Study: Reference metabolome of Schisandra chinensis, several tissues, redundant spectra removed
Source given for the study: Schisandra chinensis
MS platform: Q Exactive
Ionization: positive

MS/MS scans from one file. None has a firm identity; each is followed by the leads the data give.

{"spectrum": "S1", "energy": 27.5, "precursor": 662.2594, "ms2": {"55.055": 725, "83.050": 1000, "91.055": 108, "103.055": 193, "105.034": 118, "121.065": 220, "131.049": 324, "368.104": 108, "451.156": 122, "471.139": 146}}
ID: Low-mass fragments fit 121.065 C8H9O+, 103.055 C8H7+, 91.055 C7H7+. No formula scored well. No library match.

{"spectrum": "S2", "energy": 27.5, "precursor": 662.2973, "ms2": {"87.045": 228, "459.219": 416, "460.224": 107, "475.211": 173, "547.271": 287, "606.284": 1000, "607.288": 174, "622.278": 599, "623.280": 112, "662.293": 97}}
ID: Mass differences fit C8H13NO5 to 459.219. Low-mass fragments fit 87.045 C4H7O2+. No formula scored well. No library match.

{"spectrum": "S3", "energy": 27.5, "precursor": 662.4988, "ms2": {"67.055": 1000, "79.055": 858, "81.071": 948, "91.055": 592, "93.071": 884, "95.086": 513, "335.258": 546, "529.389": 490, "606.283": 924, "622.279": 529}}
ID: Ion formula probably C39H68NO7+. Confidence 0.59.
Fragment ions: 67.055 = C5H7+; 79.055 = C6H7+; 81.071 = C6H9+; 91.055 = C7H7+; 93.071 = C7H9+; 95.086 = C7H11+; 335.258 = C21H35O3+; 529.389 = C33H53O5+

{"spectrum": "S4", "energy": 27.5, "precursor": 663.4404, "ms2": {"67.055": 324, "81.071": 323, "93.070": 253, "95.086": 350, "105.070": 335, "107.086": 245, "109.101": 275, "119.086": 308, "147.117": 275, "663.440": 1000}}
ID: Low-mass fragments fit 147.117 C11H15+, 119.086 C9H11+, 109.101 C8H13+, 107.086 C8H11+, 105.070 C8H9+, 95.086 C7H11+, 93.070 C7H9+. No formula scored well. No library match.

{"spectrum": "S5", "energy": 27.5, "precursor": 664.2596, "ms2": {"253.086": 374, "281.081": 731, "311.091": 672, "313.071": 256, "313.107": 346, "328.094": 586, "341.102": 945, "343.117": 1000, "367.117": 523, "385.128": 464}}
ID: Ion formula probably C32H42NO14+. Confidence 0.74.
Fragment ions: 253.086 = C16H13O3+; 281.081 = C17H13O4+; 311.091 = C18H15O5+; 313.071 = C17H13O6+; 313.107 = C18H17O5+; 328.094 = C18H16O6+•; 341.102 = C19H17O6+; 343.117 = C19H19O6+; 367.117 = C21H19O6+; 385.128 = C21H21O7+

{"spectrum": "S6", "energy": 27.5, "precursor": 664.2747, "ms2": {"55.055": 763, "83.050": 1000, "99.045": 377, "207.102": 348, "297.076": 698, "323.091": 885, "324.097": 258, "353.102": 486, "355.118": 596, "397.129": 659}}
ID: Low-mass fragments fit 99.045 C5H7O2+. No formula scored well. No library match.

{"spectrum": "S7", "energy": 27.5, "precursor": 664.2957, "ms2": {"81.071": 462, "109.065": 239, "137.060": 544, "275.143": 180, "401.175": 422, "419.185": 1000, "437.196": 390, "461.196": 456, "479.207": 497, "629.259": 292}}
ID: Ion formula probably C33H46NO13+. Confidence 0.60.
Fragment ions: 81.071 = C6H9+; 109.065 = C7H9O+; 137.060 = C8H9O2+; 275.143 = C20H19O+; 437.196 = C26H29O6+; 629.259 = C33H41O12+ loss of H2O + NH3

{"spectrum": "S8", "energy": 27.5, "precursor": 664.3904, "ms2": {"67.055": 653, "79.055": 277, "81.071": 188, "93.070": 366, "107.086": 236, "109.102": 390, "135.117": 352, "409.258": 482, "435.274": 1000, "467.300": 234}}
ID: Ion formula C32H58NO13+; adduct and structure open. Confidence 0.97.
Fragment ions: 67.055 = C5H7+; 79.055 = C6H7+; 81.071 = C6H9+; 93.070 = C7H9+; 107.086 = C8H11+; 109.102 = C8H13+; 135.117 = C10H15+; 409.258 = C23H37O6+; 467.300 = C26H43O7+

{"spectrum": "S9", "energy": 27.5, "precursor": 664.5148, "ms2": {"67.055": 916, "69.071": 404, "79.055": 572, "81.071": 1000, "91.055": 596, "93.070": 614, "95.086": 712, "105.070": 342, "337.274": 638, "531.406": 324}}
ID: Ion formula probably C39H70NO7+.
Fragment ions: 67.055 = C5H7+; 69.071 = C5H9+; 79.055 = C6H7+; 81.071 = C6H9+; 91.055 = C7H7+; 93.070 = C7H9+; 95.086 = C7H11+; 105.070 = C8H9+; 337.274 = C21H37O3+; 531.406 = C33H55O5+

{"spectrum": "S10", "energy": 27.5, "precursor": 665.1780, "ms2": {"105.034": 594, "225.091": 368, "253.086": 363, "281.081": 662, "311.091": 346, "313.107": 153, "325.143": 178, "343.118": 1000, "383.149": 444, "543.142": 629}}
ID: No formula scored well. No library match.

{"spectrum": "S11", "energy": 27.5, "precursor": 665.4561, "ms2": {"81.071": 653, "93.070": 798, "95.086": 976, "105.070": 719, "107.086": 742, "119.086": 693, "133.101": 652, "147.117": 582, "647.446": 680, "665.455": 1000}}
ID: Mass differences fit H2O to 647.446. Tentative formulas, best first: C45H61O4+ (score 0.89, explains 81%). Top candidate: [M+H]+ of C45H60O4. Under C45H61O4+: assigned ions: 647.446 C45H59O3+, 147.117 C11H15+, 133.101 C10H13+, 119.086 C9H11+, 107.086 C8H11+, 105.070 C8H9+, 95.086 C7H11+, 93.070 C7H9+, 81.071 C6H9+. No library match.

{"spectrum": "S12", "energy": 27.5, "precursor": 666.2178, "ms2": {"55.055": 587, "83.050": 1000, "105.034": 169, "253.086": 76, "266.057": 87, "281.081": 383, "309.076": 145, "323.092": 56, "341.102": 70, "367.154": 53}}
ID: Low-mass fragments fit 83.050 C5H7O+. No formula scored well. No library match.

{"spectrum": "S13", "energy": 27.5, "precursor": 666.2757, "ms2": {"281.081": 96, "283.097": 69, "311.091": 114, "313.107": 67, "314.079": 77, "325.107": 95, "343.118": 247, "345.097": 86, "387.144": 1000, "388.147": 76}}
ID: Ion formula probably C32H44NO14+. Confidence 0.84.
Fragment ions: 281.081 = C17H13O4+; 283.097 = C17H15O4+; 311.091 = C18H15O5+; 313.107 = C18H17O5+; 325.107 = C19H17O5+; 343.118 = C19H19O6+; 345.097 = C18H17O7+; 387.144 = C21H23O7+

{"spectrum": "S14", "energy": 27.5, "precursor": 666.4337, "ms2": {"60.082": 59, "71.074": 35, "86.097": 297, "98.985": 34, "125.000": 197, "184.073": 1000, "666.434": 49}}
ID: Tentatively the lipid PC 25:1;O2 (C33H64NO10P, [M+H]+). Confidence 0.70.
Fragment ions: 60.082 = C3H10N+; 86.097 = C5H12N+; 125.000 = C2H6O4P+; 184.073 = C5H15NO4P+; 666.434 = precursor

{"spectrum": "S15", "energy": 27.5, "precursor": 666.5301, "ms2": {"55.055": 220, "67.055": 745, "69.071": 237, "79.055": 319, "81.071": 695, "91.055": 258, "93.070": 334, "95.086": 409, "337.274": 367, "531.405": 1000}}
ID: Low-mass fragments fit 95.086 C7H11+, 93.070 C7H9+, 91.055 C7H7+. Possible markers: 91.055 (benzyl or tropylium). No formula scored well. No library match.

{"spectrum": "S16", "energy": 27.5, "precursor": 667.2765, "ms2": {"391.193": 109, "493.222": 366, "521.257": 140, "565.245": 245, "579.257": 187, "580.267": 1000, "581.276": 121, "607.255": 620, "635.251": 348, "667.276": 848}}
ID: Ion C37H39N4O8+, likely [M+H]+ of C37H38N4O8; structure open. Class: Tetrapyrroles and derivatives. Confidence 0.80.
Fragment ions: 391.193 = C26H23N4+; 493.222 = C29H33O7+; 565.245 = C33H33N4O5+; 581.276 = C34H37N4O5+ loss of C3H2O3; 607.255 = C35H35N4O6+ loss of C2H4O2; 635.251 = C36H35N4O7+ loss of CH4O; 667.276 = precursor

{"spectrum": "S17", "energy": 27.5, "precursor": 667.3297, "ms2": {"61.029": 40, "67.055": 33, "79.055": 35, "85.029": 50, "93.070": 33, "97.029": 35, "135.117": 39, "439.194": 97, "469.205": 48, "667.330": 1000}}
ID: Ion C32H52NaO13+, likely [M+Na]+ of C32H52O13; structure open. Confidence 0.77.
Fragment ions: 61.029 = C2H5O2+; 67.055 = C5H7+; 79.055 = C6H7+; 85.029 = C4H5O2+; 93.070 = C7H9+; 97.029 = C5H5O2+; 135.117 = C10H15+; 439.194 = C20H32NaO9+; 469.205 = C21H34NaO10+; 667.330 = precursor

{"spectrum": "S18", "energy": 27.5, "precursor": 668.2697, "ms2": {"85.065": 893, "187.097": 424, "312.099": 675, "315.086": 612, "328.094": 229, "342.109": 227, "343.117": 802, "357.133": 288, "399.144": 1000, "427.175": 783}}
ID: Low-mass fragments fit 85.065 C5H9O+. No formula scored well. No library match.

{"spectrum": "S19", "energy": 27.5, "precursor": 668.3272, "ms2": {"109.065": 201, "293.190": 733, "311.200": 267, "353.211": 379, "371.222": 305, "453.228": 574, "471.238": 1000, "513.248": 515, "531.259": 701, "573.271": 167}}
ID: Ion formula probably C33H50NO13+. Confidence 0.63.
Fragment ions: 109.065 = C7H9O+; 293.190 = C21H25O+; 311.200 = C21H27O2+; 353.211 = C23H29O3+; 371.222 = C23H31O4+; 471.238 = C27H35O7+; 531.259 = C29H39O9+; 573.271 = C31H41O10+ loss of C2H9NO3

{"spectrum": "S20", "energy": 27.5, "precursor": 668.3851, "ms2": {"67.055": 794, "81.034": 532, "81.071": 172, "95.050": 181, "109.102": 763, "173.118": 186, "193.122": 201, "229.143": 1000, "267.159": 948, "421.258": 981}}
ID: Ion C31H58NO14+, likely [M+NH4]+ of C31H54O14; structure open. Confidence 0.76.
Fragment ions: 67.055 = C5H7+; 81.034 = C5H5O+; 81.071 = C6H9+; 95.050 = C6H7O+; 109.102 = C8H13+; 173.118 = C9H17O3+; 193.122 = C12H17O2+; 229.143 = C12H21O4+; 267.159 = C15H23O4+

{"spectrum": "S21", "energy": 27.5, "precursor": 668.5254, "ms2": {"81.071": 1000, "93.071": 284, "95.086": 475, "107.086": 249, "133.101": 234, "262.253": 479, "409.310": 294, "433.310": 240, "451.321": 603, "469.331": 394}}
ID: Ion formula probably C42H70NO5+. Confidence 0.60.
Fragment ions: 81.071 = C6H9+; 93.071 = C7H9+; 95.086 = C7H11+; 107.086 = C8H11+; 133.101 = C10H13+; 262.253 = C18H32N+; 409.310 = C28H41O2+; 451.321 = C30H43O3+; 469.331 = C30H45O4+

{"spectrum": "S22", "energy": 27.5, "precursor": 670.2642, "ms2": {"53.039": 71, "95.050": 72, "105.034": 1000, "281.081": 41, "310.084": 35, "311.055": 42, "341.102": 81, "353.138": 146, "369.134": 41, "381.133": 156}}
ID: Low-mass fragments fit 95.050 C6H7O+. Tentative formulas, best first: C38H40NO10+ (score 0.39, explains 85%); C30H44N3O12S+ (score 0.11, explains 91%). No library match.

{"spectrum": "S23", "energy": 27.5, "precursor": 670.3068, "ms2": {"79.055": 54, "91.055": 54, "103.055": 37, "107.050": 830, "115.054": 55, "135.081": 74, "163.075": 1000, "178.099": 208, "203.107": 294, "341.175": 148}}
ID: Ion formula probably C32H48NO14+. Confidence 0.90.
Fragment ions: 79.055 = C6H7+; 91.055 = C7H7+; 107.050 = C7H7O+; 115.054 = C9H7+; 135.081 = C9H11O+; 163.075 = C10H11O2+; 178.099 = C11H14O2+•; 203.107 = C13H15O2+; 341.175 = C21H25O4+

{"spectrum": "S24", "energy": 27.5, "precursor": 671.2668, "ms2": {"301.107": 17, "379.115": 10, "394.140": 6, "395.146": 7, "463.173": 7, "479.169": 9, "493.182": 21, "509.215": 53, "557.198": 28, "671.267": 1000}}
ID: Ion formula probably C33H44NaO13+. Confidence 0.81.
Fragment ions: 379.115 = C20H20NaO6+; 394.140 = C21H23NaO6+•; 395.146 = C21H24NaO6+; 463.173 = C25H28NaO7+; 479.169 = C25H28NaO8+; 509.215 = C27H34NaO8+; 671.267 = precursor

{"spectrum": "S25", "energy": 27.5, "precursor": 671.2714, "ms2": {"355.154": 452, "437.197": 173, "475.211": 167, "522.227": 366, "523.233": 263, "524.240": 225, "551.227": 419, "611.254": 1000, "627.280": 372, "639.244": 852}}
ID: Ion formula probably C36H39N4O9+. Confidence 0.81.
Fragment ions: 355.154 = C21H23O5+; 523.233 = C30H35O8+; 524.240 = C28H34N3O7+; 627.280 = C35H39N4O7+ loss of CO2; 639.244 = C35H35N4O8+ loss of CH4O

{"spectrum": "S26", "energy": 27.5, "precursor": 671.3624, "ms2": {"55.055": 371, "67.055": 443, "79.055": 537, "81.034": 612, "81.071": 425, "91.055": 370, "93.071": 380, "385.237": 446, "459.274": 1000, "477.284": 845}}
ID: Ion C34H55O13+, likely [M+H]+ of C34H54O13; structure open. Confidence 0.76.
Fragment ions: 55.055 = C4H7+; 67.055 = C5H7+; 79.055 = C6H7+; 81.034 = C5H5O+; 81.071 = C6H9+; 91.055 = C7H7+; 93.071 = C7H9+; 385.237 = C24H33O4+; 459.274 = C27H39O6+; 477.284 = C27H41O7+

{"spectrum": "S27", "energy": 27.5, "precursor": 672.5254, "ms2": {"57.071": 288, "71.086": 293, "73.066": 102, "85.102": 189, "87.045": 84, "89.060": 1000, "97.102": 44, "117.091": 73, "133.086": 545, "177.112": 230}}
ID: [M+NH4]+ of C34H70O11; a weak lead is CCCCCCCCCCCCCCOCCOCCOCCOCCOCCOCCOCCOCCOCCOCCO or something close to it. Class: Organooxygen compounds. Confidence 0.59.
Candidates for C34H70O11 [M+NH4]+, with the chance of each: 0.59 CCCCCCCCCCCCCCOCCOCCOCCOCCOCCOCCOCCOCCOCCOCCO; 0.41 something else
Fragment ions: 57.071 = C4H9+; 71.086 = C5H11+; 73.066 = C4H9O+; 85.102 = C6H13+; 87.045 = C4H7O2+; 89.060 = C4H9O2+; 97.102 = C7H13+; 117.091 = C6H13O2+; 133.086 = C6H13O3+; 177.112 = C8H17O4+

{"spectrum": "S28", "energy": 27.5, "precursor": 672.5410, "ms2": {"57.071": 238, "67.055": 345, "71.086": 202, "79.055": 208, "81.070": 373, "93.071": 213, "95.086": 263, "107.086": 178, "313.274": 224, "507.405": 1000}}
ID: Ion C38H74NO8+, likely [M+NH4]+ of C38H70O8; structure open. Confidence 0.88.
Fragment ions: 57.071 = C4H9+; 67.055 = C5H7+; 71.086 = C5H11+; 79.055 = C6H7+; 81.070 = C6H9+; 93.071 = C7H9+; 95.086 = C7H11+; 107.086 = C8H11+; 313.274 = C19H37O3+

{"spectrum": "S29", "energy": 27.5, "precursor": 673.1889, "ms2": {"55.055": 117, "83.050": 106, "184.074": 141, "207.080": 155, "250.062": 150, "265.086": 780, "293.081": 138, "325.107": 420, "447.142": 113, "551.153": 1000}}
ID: Low-mass fragments fit 83.050 C5H7O+. Tentative formulas, best first: C32H37N2O10S2+ (score 0.16, explains 93%). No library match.

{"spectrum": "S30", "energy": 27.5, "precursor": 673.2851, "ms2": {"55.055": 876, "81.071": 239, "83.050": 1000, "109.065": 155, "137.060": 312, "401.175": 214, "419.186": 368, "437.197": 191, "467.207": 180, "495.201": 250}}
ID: Ion formula probably C35H45O13+. Confidence 0.84.
Fragment ions: 55.055 = C4H7+; 81.071 = C6H9+; 83.050 = C5H7O+; 109.065 = C7H9O+; 137.060 = C8H9O2+; 401.175 = C26H25O4+; 419.186 = C26H27O5+; 437.197 = C26H29O6+; 467.207 = C27H31O7+; 495.201 = C28H31O8+

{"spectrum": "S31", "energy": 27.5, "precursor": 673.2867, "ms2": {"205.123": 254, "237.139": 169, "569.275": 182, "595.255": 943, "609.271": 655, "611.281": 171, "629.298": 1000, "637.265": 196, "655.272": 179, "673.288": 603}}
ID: Ion C36H41N4O9+, likely [M+H]+ of C36H40N4O9; structure open. Confidence 0.90.
Fragment ions: 205.123 = C13H17O2+; 237.139 = C16H17N2+; 595.255 = C34H35N4O6+ loss of C2H6O3; 609.271 = C35H37N4O6+ loss of CH2O2 + H2O; 629.298 = C35H41N4O7+ loss of CO2; 673.288 = precursor

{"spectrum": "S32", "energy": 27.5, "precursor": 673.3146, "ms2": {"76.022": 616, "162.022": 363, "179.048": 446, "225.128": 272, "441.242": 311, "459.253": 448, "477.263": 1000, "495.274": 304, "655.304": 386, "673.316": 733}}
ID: Mass differences fit H2O to 655.304. No formula scored well. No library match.

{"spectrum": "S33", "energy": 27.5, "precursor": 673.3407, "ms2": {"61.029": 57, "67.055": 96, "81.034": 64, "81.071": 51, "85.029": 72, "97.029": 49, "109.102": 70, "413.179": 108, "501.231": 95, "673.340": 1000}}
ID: Ion C31H54NaO14+, likely [M+Na]+ of C31H54O14; structure open. Confidence 0.83.
Fragment ions: 61.029 = C2H5O2+; 67.055 = C5H7+; 81.034 = C5H5O+; 81.071 = C6H9+; 85.029 = C4H5O2+; 97.029 = C5H5O2+; 109.102 = C8H13+; 413.179 = C18H30NaO9+; 501.231 = C22H38NaO11+; 673.340 = precursor

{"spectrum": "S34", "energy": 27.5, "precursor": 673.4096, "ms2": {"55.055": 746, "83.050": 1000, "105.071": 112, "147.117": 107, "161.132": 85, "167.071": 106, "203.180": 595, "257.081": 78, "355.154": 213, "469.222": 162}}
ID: Low-mass fragments fit 167.071 C9H11O3+, 161.132 C12H17+, 147.117 C11H15+, 105.071 C8H9+. No formula scored well. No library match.
